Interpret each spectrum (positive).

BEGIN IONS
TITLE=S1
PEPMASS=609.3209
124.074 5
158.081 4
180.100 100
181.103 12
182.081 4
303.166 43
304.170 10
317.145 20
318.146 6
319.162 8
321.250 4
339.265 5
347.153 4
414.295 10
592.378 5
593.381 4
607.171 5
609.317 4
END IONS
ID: Ion C33H43N4O7+, likely [M+H]+ of C33H42N4O7; structure open. The selected precursor is its M+2 isotope peak. (p = 0.75). Retention time: 345 s.

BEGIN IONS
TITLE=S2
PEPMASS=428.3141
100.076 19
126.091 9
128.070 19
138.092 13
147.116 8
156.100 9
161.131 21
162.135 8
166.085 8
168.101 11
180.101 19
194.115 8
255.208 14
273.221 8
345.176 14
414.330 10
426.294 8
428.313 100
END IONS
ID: Tentative formulas, best first: C22H42N3O5+ (77% of fragment height). Retention time: 341 s.

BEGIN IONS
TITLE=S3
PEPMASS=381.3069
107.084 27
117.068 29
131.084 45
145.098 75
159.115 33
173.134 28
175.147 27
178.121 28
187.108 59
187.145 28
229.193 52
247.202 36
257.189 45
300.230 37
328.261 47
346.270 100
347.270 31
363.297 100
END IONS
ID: Mass differences fit H2O to 363.297, H2O + NH3 to 346.270. Retention time: 344 s.

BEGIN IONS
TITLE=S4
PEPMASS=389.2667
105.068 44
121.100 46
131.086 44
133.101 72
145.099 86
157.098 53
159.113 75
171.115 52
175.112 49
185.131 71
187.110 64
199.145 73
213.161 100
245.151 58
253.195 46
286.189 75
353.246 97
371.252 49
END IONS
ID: Best ion formula, uncertain: C24H37O4+. Some main peaks are unassigned, so the spectrum may be mixed. Retention time: 347 s.

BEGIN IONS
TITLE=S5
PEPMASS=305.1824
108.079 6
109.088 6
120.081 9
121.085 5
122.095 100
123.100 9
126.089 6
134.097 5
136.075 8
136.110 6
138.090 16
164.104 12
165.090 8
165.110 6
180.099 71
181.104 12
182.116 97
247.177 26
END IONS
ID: By mass alone: 134.097 C9H12N+, 121.085 C5H13O3+. Retention time: 342 s.

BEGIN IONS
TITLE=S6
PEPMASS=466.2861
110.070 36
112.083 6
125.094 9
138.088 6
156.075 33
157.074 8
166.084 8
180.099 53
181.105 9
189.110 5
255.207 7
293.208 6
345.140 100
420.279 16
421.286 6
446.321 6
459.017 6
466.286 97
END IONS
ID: Best ion formula, uncertain: C25H40NO7+. This scan alone may not settle the call. Some main peaks are unassigned, so the spectrum may be mixed. Retention time: 344 s.

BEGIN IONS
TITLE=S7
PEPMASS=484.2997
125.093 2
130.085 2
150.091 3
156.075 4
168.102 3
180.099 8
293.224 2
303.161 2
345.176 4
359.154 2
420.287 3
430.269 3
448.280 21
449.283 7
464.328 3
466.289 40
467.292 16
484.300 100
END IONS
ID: Mass differences fit H2O to 466.289, 2 H2O to 448.280. Retention time: 344 s.

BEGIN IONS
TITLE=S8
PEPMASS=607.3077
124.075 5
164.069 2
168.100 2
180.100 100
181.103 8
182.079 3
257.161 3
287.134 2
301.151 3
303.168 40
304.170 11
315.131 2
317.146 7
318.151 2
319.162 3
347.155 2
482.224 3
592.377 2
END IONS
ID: Best ion formula, uncertain: C33H43N4O7+. Class: Tetrapyrroles and derivatives. (p = 0.89). Retention time: 345 s.
Peak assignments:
- m/z 317.146 C12H21N4O6+

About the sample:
Listed for the study as a whole: Homo sapiens, Rattus norvegicus
MS platform: maXis
Preparation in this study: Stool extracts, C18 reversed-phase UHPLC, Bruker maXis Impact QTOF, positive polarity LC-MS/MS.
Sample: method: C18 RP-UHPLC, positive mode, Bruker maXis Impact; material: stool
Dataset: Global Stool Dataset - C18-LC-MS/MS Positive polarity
